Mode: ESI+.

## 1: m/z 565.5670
strong (>30%): 282.2787 [C18H36NO+] 310.3107 [C20H40NO+]
medium (5-30%): 184.8883 281.2965 283.2839 284.2879 299.3043 [C18H39N2O+] 300.3075 309.3254 [C20H41N2+] 311.3149 327.3367 [C20H43N2O+] 565.5688 [precursor]
weak (<5%): 242.8483 328.3382
Likely N-[2-(hexadecanoylamino)ethyl]octadecanamide, CCCCCCCCCCCCCCCCCC(=O)NCCNC(=O)CCCCCCCCCCCCCCC or a close isomer (C36H72N2O2, [M+H]+). Class: Fatty Acyls. Retention time: 9.4 min.
Candidates for C36H72N2O2 [M+H]+, with the chance of each: 0.73 N-[2-(hexadecanoylamino)ethyl]octadecanamide, CCCCCCCCCCCCCCCCCC(=O)NCCNC(=O)CCCCCCCCCCCCCCC; 0.27 not listed

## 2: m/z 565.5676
strong (>30%): 282.2787 [C18H36NO+] 310.3109
medium (5-30%): 281.2945 [C18H37N2+] 283.2823 299.3046 [C18H39N2O+] 309.3267 [C20H41N2+] 311.3132 327.3369 [C20H43N2O+] 328.3392 565.5649 [precursor]
weak (<5%): 184.8910 300.3104 312.3199
Likely N-[2-(hexadecanoylamino)ethyl]octadecanamide, CCCCCCCCCCCCCCCCCC(=O)NCCNC(=O)CCCCCCCCCCCCCCC or a close isomer (C36H72N2O2, [M+H]+). Class: Fatty Acyls. Retention time: 9.5 min.
Candidates for C36H72N2O2 [M+H]+, with the chance of each: 0.73 N-[2-(hexadecanoylamino)ethyl]octadecanamide, CCCCCCCCCCCCCCCCCC(=O)NCCNC(=O)CCCCCCCCCCCCCCC; 0.27 not listed

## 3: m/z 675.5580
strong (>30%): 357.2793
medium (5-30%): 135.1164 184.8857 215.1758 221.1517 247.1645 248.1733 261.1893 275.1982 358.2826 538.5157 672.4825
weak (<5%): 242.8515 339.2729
Ion formula probably C42H75O6+. A better scan would help confirm this. Retention time: 9.5 min.

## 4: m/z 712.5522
strong (>30%): 209.1322 [C16H17+] 319.2425 337.2553 412.2844 [C26H38NO3+] 414.2964
medium (5-30%): 159.1171 [C12H15+] 161.1311 199.1460 211.1466 227.1428 [C16H19O+] 320.2425 [C16H34NO5+] 338.2539 [C16H36NO6+] 413.2882 415.3047 [C23H43O6+]
C44H74NO6+; most likely C44H73NO6 as [M+H]+. No structure assigned. A better scan would help confirm this. Retention time: 9.5 min.
Candidates for C44H73NO6 [M+H]+, with the chance of each: 0.34 CCCCCC=CCC=CCCCCCCCC(=O)OC1CCC2(C)C(CCC3C2CC(O)C2(C)C(C(C)CCC(=O)NCC(=O)O)CCC32)C1; 0.04 CCCCCC=CCC=CCCCCCCCC(=O)OC1CCC2(C)C(C1)CC(O)C1C2CCC2(C)C(C(C)CCC(=O)NCC(=O)O)CCC12 (in silico); 0.62 not listed

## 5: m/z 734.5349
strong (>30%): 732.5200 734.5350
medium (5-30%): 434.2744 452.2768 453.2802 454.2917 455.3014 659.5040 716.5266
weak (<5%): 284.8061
Ion formula probably C44H73NNaO6+. A better scan would help confirm this. Retention time: 9.5 min.

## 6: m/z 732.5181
strong (>30%): 732.5180 [precursor]
weak (<5%): 414.3009 452.2767 [C26H39NNaO4+] 454.3025 657.4834 [C42H66NaO4+ (loss of C2H5NO2)]
C44H71NNaO6+; most likely C44H71NO6 as [M+Na]+. No structure assigned. Class: Steroids and steroid derivatives. A better scan would help confirm this. Retention time: 9.6 min.

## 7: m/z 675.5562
strong (>30%): 357.2783 [C24H37O2+]
medium (5-30%): 149.1330 [C11H17+] 161.1334 195.1392 215.1799 [C16H23+] 247.1681 [C16H23O2+] 247.2424 [C18H31+] 261.1856 265.2505 283.2600 311.2720 [C23H35+] 321.2563 [C24H33+] 339.2667 [C24H35O+] 358.2828
Ion formula probably C42H75O6+. A better scan would help confirm this. Retention time: 9.6 min.

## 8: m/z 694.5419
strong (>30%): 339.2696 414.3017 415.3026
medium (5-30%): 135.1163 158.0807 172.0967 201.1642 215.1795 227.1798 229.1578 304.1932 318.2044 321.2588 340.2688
Fragments with one fitting formula: 172.0967 C8H14NO3+, 158.0807 C7H12NO3+, 135.1163 C10H15+. Retention time: 9.6 min.

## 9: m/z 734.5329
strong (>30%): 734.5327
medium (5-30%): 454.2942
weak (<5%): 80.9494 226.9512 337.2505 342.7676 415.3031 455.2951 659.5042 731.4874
Ion formula probably C44H73NNaO6+. A better scan would help confirm this. Retention time: 9.8 min.

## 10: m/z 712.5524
strong (>30%): 339.2682 [C24H35O+] 414.2996 [C26H40NO3+]
medium (5-30%): 158.0805 [C7H12NO3+] 215.1802 229.1595 304.1902 [C18H26NO3+] 321.2567 [C24H33+] 340.2718 415.3033 416.3073
weak (<5%): 201.1630 [C15H21+] 229.1948 [C17H25+] 243.2098 [C18H27+] 278.1730
Tentatively CCCCCC=CCC=CCCCCCCCC(=O)OC1CCC2(C)C(CCC3C2CC(O)C2(C)C(C(C)CCC(=O)NCC(=O)O)CCC32)C1 or a related isomer (C44H73NO6, [M+H]+). Class: Steroids and steroid derivatives. Retention time: 9.8 min.
Candidates for C44H73NO6 [M+H]+, with the chance of each: 0.59 CCCCCC=CCC=CCCCCCCCC(=O)OC1CCC2(C)C(CCC3C2CC(O)C2(C)C(C(C)CCC(=O)NCC(=O)O)CCC32)C1; 0.41 not listed

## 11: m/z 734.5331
strong (>30%): 734.5340 [precursor]
weak (<5%): 342.7723 436.2790 454.2923 [C26H41NNaO4+] 455.2922 659.5085 660.5079 716.5198 [C44H71NNaO5+ (loss of H2O)] 717.5242 732.5030
C44H73NNaO6+; most likely C44H73NO6 as [M+Na]+. No structure assigned. Class: Steroids and steroid derivatives. Retention time: 9.8 min.
Candidates for C44H73NO6 [M+Na]+, with the chance of each: 0.48 CCCCCC=CCC=CCCCCCCCC(=O)OC1CCC2(C)C(CCC3C2CC(O)C2(C)C(C(C)CCC(=O)NCC(=O)O)CCC32)C1; 0.07 CCCCCC=CCC=CCCCCCCCC(=O)OC1CCC2(C)C(C1)CC(O)C1C2CCC2(C)C(C(C)CCC(=O)NCC(=O)O)CCC12 (in silico); 0.45 not listed

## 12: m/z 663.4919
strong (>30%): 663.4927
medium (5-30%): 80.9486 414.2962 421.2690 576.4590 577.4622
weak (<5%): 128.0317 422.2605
Composition C36H68N2NaO7+; not identified further. A better scan would help confirm this. Retention time: 9.8 min.

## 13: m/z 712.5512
strong (>30%): 339.2683 [C24H35O+] 414.3001 [C26H40NO3+] 415.3035
medium (5-30%): 149.1316 [C11H17+] 158.0795 161.1326 [C12H17+] 201.1644 211.1471 [C16H19+] 215.1793 [C16H23+] 229.1579 [C16H21O+] 243.1739 [C17H23O+] 304.1911 [C18H26NO3+] 321.2585 340.2711
Tentatively CCCCCC=CCC=CCCCCCCCC(=O)OC1CCC2(C)C(CCC3C2CC(O)C2(C)C(C(C)CCC(=O)NCC(=O)O)CCC32)C1 or a related isomer (C44H73NO6, [M+H]+). Class: Steroids and steroid derivatives. Retention time: 9.8 min.
Candidates for C44H73NO6 [M+H]+, with the chance of each: 0.58 CCCCCC=CCC=CCCCCCCCC(=O)OC1CCC2(C)C(CCC3C2CC(O)C2(C)C(C(C)CCC(=O)NCC(=O)O)CCC32)C1; 0.42 not listed

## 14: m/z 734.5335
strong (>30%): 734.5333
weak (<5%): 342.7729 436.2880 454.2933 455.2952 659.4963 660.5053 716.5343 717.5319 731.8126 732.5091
Ion formula probably C44H73NNaO6+. A better scan would help confirm this. Retention time: 9.8 min.

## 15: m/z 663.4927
strong (>30%): 663.4913 [precursor]
medium (5-30%): 421.2665 [C21H38N2NaO5+] 576.4615 [C35H62NO5+ (loss of CH6NNaO2)] 645.4869
weak (<5%): 128.0312 [C3H7NNaO3+] 140.9031 242.8427 422.2747 429.3366 435.2863 558.4463 577.4733 601.4999 646.4818
Tentatively Topostin D (D640), CCCCCCCCCCCCCC(CC(=O)NCC(=O)NC(CO)C(=O)O)OC(=O)CCCCCCCCCCCC(C)C or a related isomer (C36H68N2O7, [M+Na]+). Class: Carboxylic acids and derivatives. Retention time: 9.9 min.
Candidates for C36H68N2O7 [M+Na]+, with the chance of each: 0.30 CC(C)CCCCCCCCCCCC(=O)OC(CCCCCCCCCCC(C)C)CC(=O)NCC(=O)NC(CO)C(=O)O; 0.11 Topostin D (D640), CCCCCCCCCCCCCC(CC(=O)NCC(=O)NC(CO)C(=O)O)OC(=O)CCCCCCCCCCCC(C)C; 0.04 NAGlySer 15:0/16:0, CCCCCCCCCCCCCCC(=O)OC(CCCCCCCC)CCCCCCC(=O)NCC(=O)NC(CO)C(=O)O; 0.03 CC(C)CCCCCCCCCCCC(CC(=O)NCC(=O)NC(CO)C(=O)O)OC(=O)CCCCCCCCCCC(C)C (in silico); 0.52 not listed

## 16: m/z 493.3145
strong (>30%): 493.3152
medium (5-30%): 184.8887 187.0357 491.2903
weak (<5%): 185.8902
Ion formula probably C26H46NaO7+. Another ion of the same compound would help confirm this. Retention time: 9.9 min.

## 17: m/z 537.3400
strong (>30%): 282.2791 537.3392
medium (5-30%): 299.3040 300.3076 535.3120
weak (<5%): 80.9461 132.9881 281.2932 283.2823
Composition C28H50NaO8+; not identified further. Another ion of the same compound would help confirm this. Retention time: 10.0 min.

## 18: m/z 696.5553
strong (>30%): 339.2683 [C24H35O+] 414.3001 [C26H40NO3+] 415.3035
medium (5-30%): 121.0992 158.0797 161.1348 201.1641 [C15H21+] 215.1779 229.1586 [C16H21O+] 243.1736 [C17H23O+] 292.1942 321.2592 340.2736 669.4779
Ion formula probably C44H74NO5+. Another ion of the same compound would help confirm this. Retention time: 10.0 min.

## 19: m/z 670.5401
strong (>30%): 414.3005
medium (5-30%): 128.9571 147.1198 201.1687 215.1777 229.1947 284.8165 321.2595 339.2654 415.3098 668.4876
Composition C42H72NO5+; not identified further. A better scan would help confirm this. Retention time: 10.0 min.

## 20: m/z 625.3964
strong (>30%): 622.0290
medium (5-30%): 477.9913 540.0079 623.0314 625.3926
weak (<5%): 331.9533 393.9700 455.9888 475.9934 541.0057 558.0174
Ion formula probably C34H57O10+. The call may need more than this one scan. Much of the strong signal is not assigned to this ion. Retention time: 10.1 min.

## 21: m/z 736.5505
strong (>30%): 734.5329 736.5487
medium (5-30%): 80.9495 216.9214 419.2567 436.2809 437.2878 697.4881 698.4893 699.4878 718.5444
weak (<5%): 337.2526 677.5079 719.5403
Ion formula probably C44H75NNaO6+. A better scan would help confirm this. Retention time: 10.1 min.

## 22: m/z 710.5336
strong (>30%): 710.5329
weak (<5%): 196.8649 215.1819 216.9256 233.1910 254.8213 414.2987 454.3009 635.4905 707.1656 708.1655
Ion formula probably C44H72NO6+. A better scan would help confirm this. Retention time: 10.2 min.

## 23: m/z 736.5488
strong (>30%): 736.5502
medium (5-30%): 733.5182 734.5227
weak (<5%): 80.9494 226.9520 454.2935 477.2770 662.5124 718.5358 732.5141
Ion formula probably C44H75NNaO6+. A better scan would help confirm this. Retention time: 10.2 min.

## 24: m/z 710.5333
strong (>30%): 710.5350 [precursor]
medium (5-30%): 339.2680 [C24H35O+] 414.2997 [C26H40NO3+]
weak (<5%): 149.1294 215.1788 [C16H23+] 243.2146 318.2047 321.2596 415.3066 [C26H41NO3+•] 454.2897 635.5123 636.4985 [C41H66NO4+ (loss of CH7NaO2)] 692.5209 [C42H71NNaO5+ (loss of H2O)] 708.1736
C42H73NNaO6+; most likely C42H73NO6 as [M+Na]+. No structure assigned. Class: Steroids and steroid derivatives. Another ion of the same compound would help confirm this. Retention time: 10.2 min.

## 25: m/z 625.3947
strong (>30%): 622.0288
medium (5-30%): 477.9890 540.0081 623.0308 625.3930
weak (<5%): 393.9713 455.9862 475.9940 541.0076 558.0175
Ion formula probably C34H57O10+. The call may need more than this one scan. Much of the strong signal is not assigned to this ion. Retention time: 10.2 min.

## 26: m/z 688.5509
strong (>30%): 339.2678 [C24H35O+] 414.3000 [C26H40NO3+] 415.3043
medium (5-30%): 149.1313 [C11H17+] 158.0796 211.1493 215.1789 [C16H23+] 225.1618 229.1570 229.1928 304.1894 [C18H26NO3+] 321.2598 340.2695 416.3081
Tentatively CCCCCCCCCCCCCCCC(=O)OC1CCC2(C)C(CCC3C2CC(O)C2(C)C(C(C)CCC(=O)NCC(=O)O)CCC32)C1 or a related isomer (C42H73NO6, [M+H]+). Class: Steroids and steroid derivatives. A better scan would help confirm this. Retention time: 10.3 min.
Candidates for C42H73NO6 [M+H]+, with the chance of each: 0.55 CCCCCCCCCCCCCCCC(=O)OC1CCC2(C)C(CCC3C2CC(O)C2(C)C(C(C)CCC(=O)NCC(=O)O)CCC32)C1; 0.45 not listed

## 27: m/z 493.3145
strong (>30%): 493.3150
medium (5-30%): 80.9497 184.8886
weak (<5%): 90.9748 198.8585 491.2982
Ion formula probably C26H46NaO7+. Another ion of the same compound would help confirm this. Retention time: 10.4 min.

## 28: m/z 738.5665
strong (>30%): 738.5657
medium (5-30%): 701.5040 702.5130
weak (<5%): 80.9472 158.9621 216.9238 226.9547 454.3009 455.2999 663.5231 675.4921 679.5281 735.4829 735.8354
Ion formula probably C44H77NNaO6+. Another ion of the same compound would help confirm this. Retention time: 10.8 min.

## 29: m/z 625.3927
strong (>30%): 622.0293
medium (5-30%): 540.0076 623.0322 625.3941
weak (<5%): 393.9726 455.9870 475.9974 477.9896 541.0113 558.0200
Composition C32H58NaO10+; not identified further. Another ion of the same compound would help confirm this. Much of the strong signal is not assigned to this ion. Retention time: 10.8 min.

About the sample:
Organism: Homo sapiens
Acquired on: maXis
Preparation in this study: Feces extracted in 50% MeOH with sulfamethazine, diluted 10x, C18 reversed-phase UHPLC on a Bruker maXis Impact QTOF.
Material: feces
Clinical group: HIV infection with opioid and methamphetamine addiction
Method: C18 RP-UHPLC, Bruker maXis Impact
Extract: 50% methanol
Treatment: with buffer
Title: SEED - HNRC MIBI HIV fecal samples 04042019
Tags: CMI, SEED, HIV, fecal, Human
